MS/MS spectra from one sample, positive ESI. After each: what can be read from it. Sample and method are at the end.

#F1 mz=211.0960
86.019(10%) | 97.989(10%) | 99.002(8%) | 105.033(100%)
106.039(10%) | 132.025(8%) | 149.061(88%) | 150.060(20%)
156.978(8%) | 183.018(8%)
Ion formula C11H15O4+; adduct and structure open. A better scan would help confirm this. tR 196 s.

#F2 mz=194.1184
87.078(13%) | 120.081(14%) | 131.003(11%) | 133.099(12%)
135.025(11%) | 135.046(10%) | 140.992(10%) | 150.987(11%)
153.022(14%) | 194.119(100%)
Best ion formula, uncertain: C11H16NO2+. A better scan would help confirm this. tR 200 s.

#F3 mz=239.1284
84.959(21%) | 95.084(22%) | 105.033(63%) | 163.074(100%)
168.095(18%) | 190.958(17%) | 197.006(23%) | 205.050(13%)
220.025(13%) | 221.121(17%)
Likely formula C13H18O4 ([M+H]+, ion C13H19O4+). tR 201 s.

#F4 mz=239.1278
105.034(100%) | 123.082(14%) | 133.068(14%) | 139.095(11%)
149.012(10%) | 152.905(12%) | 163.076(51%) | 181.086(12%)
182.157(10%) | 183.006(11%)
Best ion formula, uncertain: C13H19O4+. Estimated probability 0.70. tR 203 s.
Candidates for C13H18O4 [M+H]+, with the chance of each: 2-(2-hydroxypropoxy)propyl benzoate, CC(O)COC(C)COC(=O)c1ccccc1: 7% | 1-(2-hydroxypropoxy)propan-2-yl benzoate, CC(O)COCC(C)OC(=O)c1ccccc1: 3% | other: 90%
Fragment ions: 181.086 C10H13O3+ (loss of C3H6O) | 163.076 C10H11O2+ (loss of C3H8O2) | 105.034 C7H5O+

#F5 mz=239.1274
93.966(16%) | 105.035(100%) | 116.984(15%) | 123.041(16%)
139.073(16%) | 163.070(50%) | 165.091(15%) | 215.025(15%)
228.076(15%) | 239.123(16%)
Ion formula C13H19O4+; adduct and structure open. A better scan would help confirm this. Some main peaks are unassigned, so the spectrum may be mixed. tR 204 s.

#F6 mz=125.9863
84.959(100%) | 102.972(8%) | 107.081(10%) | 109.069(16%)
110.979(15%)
Likely inorganic or metal-containing ion. A better scan would help confirm this. Estimated probability 0.65. tR 205 s.

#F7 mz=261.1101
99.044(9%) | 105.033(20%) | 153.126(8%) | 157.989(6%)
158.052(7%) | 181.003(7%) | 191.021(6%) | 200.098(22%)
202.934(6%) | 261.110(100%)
Ion formula C13H18NaO4+; adduct and structure open. Another ion of the same compound would help confirm this. tR 206 s.

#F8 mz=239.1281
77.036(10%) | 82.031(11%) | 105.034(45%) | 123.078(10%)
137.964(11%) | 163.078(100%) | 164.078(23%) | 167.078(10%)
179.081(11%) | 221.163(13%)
Likely formula C13H18O4 ([M+H]+, ion C13H19O4+). Some main peaks are unassigned, so the spectrum may be mixed. tR 212 s.

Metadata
Acquired on: maXis
Run type: blank
Dataset: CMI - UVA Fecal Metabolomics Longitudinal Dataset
